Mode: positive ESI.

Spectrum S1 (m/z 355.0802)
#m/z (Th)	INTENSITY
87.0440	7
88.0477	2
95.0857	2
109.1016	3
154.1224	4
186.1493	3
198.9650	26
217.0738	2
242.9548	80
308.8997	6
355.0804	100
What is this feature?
Low-mass fragments fit 154.1224 C9H16NO+, 87.0440 C4H7O2+. Formula candidates: C13H16N4O6P+, score 0.21. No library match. Eluted at 6.9 min.

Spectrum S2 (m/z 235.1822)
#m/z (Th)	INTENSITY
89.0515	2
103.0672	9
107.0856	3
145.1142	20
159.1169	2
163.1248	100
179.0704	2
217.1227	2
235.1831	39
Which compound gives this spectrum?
Formula candidates: C12H28O2P+, score 0.51. The first would be C12H27O2P as [M+H]+. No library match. Eluted at 7.0 min.

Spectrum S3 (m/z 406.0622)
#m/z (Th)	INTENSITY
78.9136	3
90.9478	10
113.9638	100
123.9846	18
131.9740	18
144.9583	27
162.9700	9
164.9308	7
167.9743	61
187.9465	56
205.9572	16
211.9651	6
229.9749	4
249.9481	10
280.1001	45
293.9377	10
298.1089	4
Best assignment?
Likely inorganic or metal-containing ion. Eluted at 6.9 min.

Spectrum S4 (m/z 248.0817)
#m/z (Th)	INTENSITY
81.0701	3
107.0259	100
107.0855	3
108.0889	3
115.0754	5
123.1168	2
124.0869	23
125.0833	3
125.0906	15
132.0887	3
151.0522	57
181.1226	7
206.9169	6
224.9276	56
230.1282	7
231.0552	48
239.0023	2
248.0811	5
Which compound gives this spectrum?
Losses from the precursor: NH3 to 231.0552. Low-mass fragments fit 124.0869 C6H10N3+, 115.0754 C6H11O2+. Formula: undetermined. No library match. Eluted at 6.7 min.

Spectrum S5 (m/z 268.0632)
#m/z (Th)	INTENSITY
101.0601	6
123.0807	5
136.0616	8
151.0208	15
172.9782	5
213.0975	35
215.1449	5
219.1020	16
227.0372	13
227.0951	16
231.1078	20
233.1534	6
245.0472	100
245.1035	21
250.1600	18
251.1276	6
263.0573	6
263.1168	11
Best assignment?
Low-mass fragments fit 136.0616 C5H6N5+, 123.0807 C8H11O+, 101.0601 C5H9O2+. Formula: undetermined. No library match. Eluted at 6.4 min.

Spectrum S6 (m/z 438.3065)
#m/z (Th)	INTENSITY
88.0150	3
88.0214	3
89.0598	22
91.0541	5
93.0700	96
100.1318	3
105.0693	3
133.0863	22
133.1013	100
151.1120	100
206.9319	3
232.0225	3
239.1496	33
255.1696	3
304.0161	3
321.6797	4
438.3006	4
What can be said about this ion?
Ion formula probably C21H44NO8+. Another ion of the same compound would help confirm this. Eluted at 7.0 min.
Peaks:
  89.0598 C4H9O2+
  91.0541 C7H7+
  93.0700 C7H9+
  133.0863 C6H13O3+
  133.1013 C10H13+
  151.1120 C10H15O+
  239.1496 C10H23O6+ (C11H21NO2 lost)

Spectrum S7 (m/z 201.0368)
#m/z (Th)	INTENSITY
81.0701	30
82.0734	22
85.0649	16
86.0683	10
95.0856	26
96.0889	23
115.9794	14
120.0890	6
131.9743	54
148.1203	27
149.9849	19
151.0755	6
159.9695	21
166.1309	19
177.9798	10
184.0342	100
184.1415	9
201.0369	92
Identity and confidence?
Ion formula C12H9OS+; adduct and structure open. A better scan would help confirm this. Eluted at 6.4 min.

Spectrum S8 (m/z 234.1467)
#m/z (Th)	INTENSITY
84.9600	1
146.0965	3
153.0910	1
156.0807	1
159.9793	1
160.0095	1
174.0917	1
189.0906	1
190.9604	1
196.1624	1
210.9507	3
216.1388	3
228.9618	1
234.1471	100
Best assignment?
Ion formula C12H21NNaO2+; adduct and structure open. Another ion of the same compound would help confirm this. Eluted at 6.9 min.

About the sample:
Source given for the study: environmental samples
Acquired on: Q Exactive
Study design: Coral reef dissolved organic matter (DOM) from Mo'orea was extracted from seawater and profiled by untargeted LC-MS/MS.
Material: seawater DOM (PPL extract)
Method: Q Exactive LC-MS/MS, PPL extract
Setting: coral reef, Mo'orea
Dataset: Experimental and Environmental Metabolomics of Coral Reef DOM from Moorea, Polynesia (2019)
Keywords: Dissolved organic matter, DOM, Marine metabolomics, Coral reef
